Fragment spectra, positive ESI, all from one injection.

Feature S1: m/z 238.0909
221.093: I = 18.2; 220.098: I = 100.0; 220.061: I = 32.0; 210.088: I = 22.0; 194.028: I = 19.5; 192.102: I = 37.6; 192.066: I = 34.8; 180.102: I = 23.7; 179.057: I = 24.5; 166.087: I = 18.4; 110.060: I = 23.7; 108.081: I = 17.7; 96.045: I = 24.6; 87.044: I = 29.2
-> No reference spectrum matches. No formula scored well. Low-mass fragments fit 110.060 C6H8NO+, 108.081 C7H10N+, 96.045 C5H6NO+, 87.044 C4H7O2+. Energy setting: 30.

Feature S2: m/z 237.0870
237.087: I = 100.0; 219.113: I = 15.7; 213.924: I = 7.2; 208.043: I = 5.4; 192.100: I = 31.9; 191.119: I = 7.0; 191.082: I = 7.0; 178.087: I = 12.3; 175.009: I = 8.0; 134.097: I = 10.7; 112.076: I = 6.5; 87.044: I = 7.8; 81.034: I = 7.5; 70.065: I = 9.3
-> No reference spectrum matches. No formula scored well. Neutral losses: CH2O2 to 191.082. Low-mass fragments fit 112.076 C6H10NO+, 87.044 C4H7O2+, 81.034 C5H5O+, 70.065 C4H8N+. Energy setting: 30.

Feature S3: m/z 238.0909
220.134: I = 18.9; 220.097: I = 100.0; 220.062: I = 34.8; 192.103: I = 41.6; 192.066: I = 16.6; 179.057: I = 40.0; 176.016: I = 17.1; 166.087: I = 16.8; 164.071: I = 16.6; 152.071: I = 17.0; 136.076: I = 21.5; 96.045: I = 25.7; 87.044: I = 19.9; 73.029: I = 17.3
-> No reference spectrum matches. No formula scored well. Low-mass fragments fit 136.076 C8H10NO+, 96.045 C5H6NO+, 87.044 C4H7O2+, 73.029 C3H5O2+. Energy setting: 30.

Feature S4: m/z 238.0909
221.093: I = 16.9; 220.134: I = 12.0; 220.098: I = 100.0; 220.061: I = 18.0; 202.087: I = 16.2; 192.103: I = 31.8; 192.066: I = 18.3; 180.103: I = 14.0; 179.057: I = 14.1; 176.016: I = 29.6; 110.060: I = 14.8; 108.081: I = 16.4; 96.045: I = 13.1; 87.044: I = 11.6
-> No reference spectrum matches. No formula scored well. Low-mass fragments fit 108.081 C7H10N+, 96.045 C5H6NO+, 87.044 C4H7O2+. Energy setting: 30.

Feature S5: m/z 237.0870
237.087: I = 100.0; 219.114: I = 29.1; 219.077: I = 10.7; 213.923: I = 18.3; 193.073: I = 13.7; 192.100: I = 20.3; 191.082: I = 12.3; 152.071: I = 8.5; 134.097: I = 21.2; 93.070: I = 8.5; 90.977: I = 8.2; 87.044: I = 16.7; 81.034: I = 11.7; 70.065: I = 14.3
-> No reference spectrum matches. No formula scored well. Neutral losses: H2O to 219.077, CH2O2 to 191.082. Low-mass fragments fit 134.097 C9H12N+, 93.070 C7H9+, 87.044 C4H7O2+, 81.034 C5H5O+, 70.065 C4H8N+. Energy setting: 30.

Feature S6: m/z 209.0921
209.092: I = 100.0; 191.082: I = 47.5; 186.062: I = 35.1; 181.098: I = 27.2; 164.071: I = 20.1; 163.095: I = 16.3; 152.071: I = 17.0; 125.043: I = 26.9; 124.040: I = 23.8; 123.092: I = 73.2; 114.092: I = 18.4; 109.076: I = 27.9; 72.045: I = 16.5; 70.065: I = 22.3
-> C10H13N2O3+; most likely C10H12N2O3 as [M+H]+. No structure assigned. Confidence 0.79. Energy setting: 30.
Fragment ions: 70.065 = C4H8N+ loss of C6H5NO3; 72.045 = C3H6NO+ loss of C7H7NO2; 109.076 = C6H9N2+ loss of C4H4O3; 123.092 = C7H11N2+ loss of C3H2O3; 124.040 = C6H6NO2+ loss of C4H7NO; 152.071 = C8H10NO2+ loss of C2H3NO; 164.071 = C9H10NO2+ loss of CH3NO; 181.098 = C9H13N2O2+ loss of CO; 191.082 = C10H11N2O2+ loss of H2O; 209.092 = C10H13N2O3+ precursor

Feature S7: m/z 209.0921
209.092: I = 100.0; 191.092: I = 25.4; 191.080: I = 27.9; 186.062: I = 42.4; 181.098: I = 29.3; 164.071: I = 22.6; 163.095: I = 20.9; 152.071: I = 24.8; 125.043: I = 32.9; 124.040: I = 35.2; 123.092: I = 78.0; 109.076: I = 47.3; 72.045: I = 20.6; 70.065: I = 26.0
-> C10H13N2O3+; most likely C10H12N2O3 as [M+H]+. No structure assigned. This scan alone may not settle the call. Confidence 0.73. Energy setting: 30.
Fragment ions: 70.065 = C4H8N+ loss of C6H5NO3; 72.045 = C3H6NO+ loss of C7H7NO2; 109.076 = C6H9N2+ loss of C4H4O3; 123.092 = C7H11N2+ loss of C3H2O3; 124.040 = C6H6NO2+ loss of C4H7NO; 152.071 = C8H10NO2+ loss of C2H3NO; 164.071 = C9H10NO2+ loss of CH3NO; 181.098 = C9H13N2O2+ loss of CO; 209.092 = C10H13N2O3+ precursor

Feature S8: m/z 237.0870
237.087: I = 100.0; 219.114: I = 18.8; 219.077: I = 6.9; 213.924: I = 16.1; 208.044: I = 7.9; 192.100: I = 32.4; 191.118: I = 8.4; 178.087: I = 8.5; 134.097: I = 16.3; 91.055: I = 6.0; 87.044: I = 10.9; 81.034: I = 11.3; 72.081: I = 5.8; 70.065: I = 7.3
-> Best ion formula, uncertain: C11H13N2O4+. This spectrum alone may not be enough to confirm it. Energy setting: 30.

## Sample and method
Acquired on: Thermo Orbitrap Exploris 480
This injection: extract: 50% methanol, C18 solid phase extraction; clinical group: ME/CFS patient; material: feces; sample source: Fecal sample; chromatography: Reversed phase; CORTECS UPLC T3 (50 x 2.1mm, 1.6um)
Study: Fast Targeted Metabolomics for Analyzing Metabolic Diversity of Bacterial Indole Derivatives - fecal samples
